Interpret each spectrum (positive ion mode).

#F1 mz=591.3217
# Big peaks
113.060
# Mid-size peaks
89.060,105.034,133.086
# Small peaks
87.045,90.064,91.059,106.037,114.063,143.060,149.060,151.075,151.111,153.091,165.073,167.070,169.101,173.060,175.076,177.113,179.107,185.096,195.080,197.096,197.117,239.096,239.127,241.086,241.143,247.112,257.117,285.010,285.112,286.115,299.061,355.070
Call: By mass alone: 89.060 C4H9O2+, 87.045 C4H7O2+. Elutes at 15.5 min.

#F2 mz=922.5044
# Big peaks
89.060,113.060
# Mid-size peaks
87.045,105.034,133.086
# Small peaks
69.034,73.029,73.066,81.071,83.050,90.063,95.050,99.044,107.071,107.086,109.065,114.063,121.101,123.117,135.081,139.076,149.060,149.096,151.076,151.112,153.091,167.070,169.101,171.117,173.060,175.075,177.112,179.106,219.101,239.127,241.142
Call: By mass alone: 89.060 C4H9O2+, 87.045 C4H7O2+, 73.029 C3H5O2+. Elutes at 15.5 min.

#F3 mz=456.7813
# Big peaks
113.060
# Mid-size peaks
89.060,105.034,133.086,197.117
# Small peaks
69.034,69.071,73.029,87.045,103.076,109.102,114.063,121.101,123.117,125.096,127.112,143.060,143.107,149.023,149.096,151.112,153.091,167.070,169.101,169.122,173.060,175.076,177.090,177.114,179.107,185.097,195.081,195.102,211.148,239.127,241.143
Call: By mass alone: 89.060 C4H9O2+, 87.045 C4H7O2+. Elutes at 15.5 min.

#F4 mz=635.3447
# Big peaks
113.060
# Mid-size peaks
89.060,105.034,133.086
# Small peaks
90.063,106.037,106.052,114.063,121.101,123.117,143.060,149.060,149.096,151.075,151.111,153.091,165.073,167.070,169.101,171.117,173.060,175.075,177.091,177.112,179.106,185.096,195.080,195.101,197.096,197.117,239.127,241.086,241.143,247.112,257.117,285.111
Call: By mass alone: 89.060 C4H9O2+. Formula candidates: C31H55O11S+, score 0.16. Elutes at 15.5 min.

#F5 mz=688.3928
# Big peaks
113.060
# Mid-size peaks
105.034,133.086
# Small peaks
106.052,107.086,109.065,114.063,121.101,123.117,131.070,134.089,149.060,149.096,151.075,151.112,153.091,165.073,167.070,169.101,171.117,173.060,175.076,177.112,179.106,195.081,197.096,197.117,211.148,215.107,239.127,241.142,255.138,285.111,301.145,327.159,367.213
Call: Formula candidates: C34H58NO13+, score 0.11. Elutes at 15.5 min.

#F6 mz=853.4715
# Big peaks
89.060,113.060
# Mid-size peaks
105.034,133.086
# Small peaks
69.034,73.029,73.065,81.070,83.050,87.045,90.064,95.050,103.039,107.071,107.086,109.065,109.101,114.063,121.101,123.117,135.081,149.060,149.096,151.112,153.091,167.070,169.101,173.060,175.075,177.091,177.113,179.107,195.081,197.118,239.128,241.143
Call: By mass alone: 89.060 C4H9O2+, 87.045 C4H7O2+, 73.029 C3H5O2+. Elutes at 15.5 min.

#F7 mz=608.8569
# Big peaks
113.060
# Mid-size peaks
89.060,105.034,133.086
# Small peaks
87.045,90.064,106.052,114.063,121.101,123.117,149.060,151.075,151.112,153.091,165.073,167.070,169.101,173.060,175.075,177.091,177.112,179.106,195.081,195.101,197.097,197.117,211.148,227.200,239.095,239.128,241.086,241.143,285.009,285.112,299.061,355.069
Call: By mass alone: 89.060 C4H9O2+, 87.045 C4H7O2+. Elutes at 15.5 min.

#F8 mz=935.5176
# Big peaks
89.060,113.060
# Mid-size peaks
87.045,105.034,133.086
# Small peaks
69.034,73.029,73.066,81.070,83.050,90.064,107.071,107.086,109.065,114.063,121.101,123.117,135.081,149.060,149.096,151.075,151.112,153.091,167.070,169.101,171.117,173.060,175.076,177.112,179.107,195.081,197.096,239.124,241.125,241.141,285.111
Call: By mass alone: 89.060 C4H9O2+, 87.045 C4H7O2+, 73.029 C3H5O2+. Elutes at 15.4 min.

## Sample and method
Species: Theonella swinhoei
MS platform: Q Exactive
Run details: strain: yellow chemotype
Dataset: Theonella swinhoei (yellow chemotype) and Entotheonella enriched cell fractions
